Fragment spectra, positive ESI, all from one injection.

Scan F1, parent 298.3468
s (above 25% of base peak): m/z 298.3464 [precursor]
m (5-25%): m/z 186.2215 [C12H28N+ (C8H16 lost)]
w (below 5%): m/z 89.0609,102.1291 [C6H16N+ (C14H28 lost)],103.0768,110.0726,175.0996,184.2088,187.2250
Ion formula C20H44N+; adduct and structure open. This scan alone may not settle the call. Estimated probability 0.97. tR 9.7 min.

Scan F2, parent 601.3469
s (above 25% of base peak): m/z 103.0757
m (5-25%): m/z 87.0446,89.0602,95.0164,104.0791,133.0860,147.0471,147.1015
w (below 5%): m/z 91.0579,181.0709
Small ions: 89.0602 C4H9O2+, 87.0446 C4H7O2+. tR 7.6 min.

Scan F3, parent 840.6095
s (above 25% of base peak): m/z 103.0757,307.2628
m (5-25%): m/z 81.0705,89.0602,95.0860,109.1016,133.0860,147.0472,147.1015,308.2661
Small ions: 89.0602 C4H9O2+. tR 8.1 min.

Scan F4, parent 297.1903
s (above 25% of base peak): m/z 89.0611 [C4H9O2+],103.0757 [C5H11O2+ (C8H18O5 lost)],133.0878 [C6H13O3+ (C7H16O4 lost)]
m (5-25%): m/z 89.0560,97.1027 [C7H13+],147.1026 [C7H15O3+ (C6H14O4 lost)],246.8869,252.8497,256.9095,275.8675
[M+H]+ of C13H28O7; best candidate, uncertain: hexaethylene glycol monomethyl ether, COCCOCCOCCOCCOCCOCCO. Estimated probability 0.51. tR 11.8 min.
Structure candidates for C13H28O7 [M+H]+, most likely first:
  hexaethylene glycol monomethyl ether, COCCOCCOCCOCCOCCOCCO 0.51
  something else 0.49

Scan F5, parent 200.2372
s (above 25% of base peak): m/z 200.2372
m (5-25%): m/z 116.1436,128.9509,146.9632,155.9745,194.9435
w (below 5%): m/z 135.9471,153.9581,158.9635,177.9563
Reads as inorganic or metal-containing ion. This scan alone may not settle the call. Estimated probability 0.75. tR 11.7 min.

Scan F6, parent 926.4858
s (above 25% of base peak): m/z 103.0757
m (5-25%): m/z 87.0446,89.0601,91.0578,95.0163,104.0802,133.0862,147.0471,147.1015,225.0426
Small ions: 89.0601 C4H9O2+, 87.0446 C4H7O2+. tR 10.6 min.

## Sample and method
Species: Homo sapiens
MS platform: Q Exactive
Preparation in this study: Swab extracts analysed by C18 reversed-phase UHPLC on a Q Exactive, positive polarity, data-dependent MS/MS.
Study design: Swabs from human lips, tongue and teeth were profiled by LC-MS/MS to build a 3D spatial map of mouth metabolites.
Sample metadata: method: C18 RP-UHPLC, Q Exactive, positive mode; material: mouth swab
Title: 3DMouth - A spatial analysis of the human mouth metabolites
Keywords: Human, Swab, Mouth, Teeth
MassIVE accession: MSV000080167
